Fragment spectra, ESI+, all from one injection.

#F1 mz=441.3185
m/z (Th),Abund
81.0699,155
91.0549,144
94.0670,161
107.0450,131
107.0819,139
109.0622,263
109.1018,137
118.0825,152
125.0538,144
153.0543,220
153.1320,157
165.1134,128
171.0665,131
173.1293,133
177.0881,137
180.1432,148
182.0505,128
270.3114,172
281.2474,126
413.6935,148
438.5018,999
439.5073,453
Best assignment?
Fragments with one fitting formula: 109.1018 C8H13+, 91.0549 C7H7+, 81.0699 C6H9+. No confident formula. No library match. Retention 9.5 min.

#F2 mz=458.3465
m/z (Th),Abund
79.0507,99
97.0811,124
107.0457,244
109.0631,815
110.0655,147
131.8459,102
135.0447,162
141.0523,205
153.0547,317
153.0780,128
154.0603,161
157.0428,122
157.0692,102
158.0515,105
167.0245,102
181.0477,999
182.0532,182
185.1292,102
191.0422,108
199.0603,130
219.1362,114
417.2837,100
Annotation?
Fragments with one fitting formula: 154.0603 C6H8N3O2+. No confident formula. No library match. Retention 9.6 min.

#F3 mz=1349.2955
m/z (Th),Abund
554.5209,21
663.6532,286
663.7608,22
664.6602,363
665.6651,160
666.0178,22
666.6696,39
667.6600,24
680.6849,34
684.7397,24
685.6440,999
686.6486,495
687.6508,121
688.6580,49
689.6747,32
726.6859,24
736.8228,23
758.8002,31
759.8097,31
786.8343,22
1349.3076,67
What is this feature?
The ion is C84H170N3O8+. This ion alone may not settle the call. Some main peaks are unassigned, so the spectrum may be mixed. Retention 10.7 min.

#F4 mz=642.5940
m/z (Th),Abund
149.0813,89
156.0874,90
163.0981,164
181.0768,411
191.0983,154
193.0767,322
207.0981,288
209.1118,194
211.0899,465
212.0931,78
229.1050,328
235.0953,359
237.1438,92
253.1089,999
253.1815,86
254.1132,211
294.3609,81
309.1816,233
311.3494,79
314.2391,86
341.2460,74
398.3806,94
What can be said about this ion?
No confident formula. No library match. Retention 11.3 min.

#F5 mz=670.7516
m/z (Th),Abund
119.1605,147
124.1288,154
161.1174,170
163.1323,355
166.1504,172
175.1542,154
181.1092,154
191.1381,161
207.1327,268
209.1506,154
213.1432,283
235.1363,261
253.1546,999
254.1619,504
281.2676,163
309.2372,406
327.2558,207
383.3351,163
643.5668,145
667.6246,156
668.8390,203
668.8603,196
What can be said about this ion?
Fragments with one fitting formula: 163.1323 C8H19O3+, 161.1174 C8H17O3+. No confident formula. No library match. Retention 11.4 min.

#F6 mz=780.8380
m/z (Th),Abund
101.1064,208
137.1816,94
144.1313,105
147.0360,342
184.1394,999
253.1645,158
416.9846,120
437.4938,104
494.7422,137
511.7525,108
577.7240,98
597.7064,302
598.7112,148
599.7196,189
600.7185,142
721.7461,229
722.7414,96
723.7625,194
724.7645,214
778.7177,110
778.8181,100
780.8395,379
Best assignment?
Fragments with one fitting formula: 101.1064 C5H13N2+. No confident formula. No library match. Retention 11.6 min.

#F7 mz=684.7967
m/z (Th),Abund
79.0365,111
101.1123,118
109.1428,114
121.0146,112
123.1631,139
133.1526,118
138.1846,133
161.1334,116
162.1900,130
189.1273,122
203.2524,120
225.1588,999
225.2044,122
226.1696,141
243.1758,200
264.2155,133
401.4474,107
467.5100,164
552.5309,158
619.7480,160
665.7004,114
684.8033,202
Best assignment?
Fragments with one fitting formula: 161.1334 C12H17+. No confident formula. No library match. Retention 11.7 min.

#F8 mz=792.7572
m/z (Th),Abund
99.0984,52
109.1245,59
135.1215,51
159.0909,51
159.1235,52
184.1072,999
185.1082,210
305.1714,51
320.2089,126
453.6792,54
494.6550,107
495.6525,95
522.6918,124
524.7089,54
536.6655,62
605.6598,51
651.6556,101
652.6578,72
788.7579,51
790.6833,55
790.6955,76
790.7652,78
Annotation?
Fragments with one fitting formula: 159.1235 C6H15N4O+, 159.0909 C10H11N2+. No confident formula. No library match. Retention 11.9 min.

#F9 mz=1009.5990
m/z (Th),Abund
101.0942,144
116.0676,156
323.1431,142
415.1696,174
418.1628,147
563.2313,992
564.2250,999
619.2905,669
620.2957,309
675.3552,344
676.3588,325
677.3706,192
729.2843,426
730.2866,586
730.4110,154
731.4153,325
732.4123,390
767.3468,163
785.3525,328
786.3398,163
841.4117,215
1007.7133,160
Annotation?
Best ion formula, uncertain: C52H91NaO15P+. This ion alone may not settle the call. Retention 12.3 min.

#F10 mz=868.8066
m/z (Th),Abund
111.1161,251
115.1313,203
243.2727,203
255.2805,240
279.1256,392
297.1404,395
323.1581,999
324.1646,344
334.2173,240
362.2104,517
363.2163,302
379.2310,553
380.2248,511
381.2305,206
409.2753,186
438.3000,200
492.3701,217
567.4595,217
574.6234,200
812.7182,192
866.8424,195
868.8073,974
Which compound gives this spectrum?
Fragments with one fitting formula: 111.1161 C8H15+. No confident formula. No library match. Retention 12.6 min.

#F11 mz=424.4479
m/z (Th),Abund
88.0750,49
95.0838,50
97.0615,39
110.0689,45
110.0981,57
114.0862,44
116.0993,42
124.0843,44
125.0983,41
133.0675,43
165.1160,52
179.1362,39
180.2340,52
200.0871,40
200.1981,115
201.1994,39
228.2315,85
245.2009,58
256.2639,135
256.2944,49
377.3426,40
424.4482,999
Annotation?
Fragments with one fitting formula: 88.0750 C4H10NO+. No confident formula. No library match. Retention 12.8 min.

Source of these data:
Species named by the depositors: Pseudomonas aeruginosa group
Instrument: maXis
Run details: material: sputum culture in artificial CF medium; setting: pH 7
Title: WinCF pH Experiments
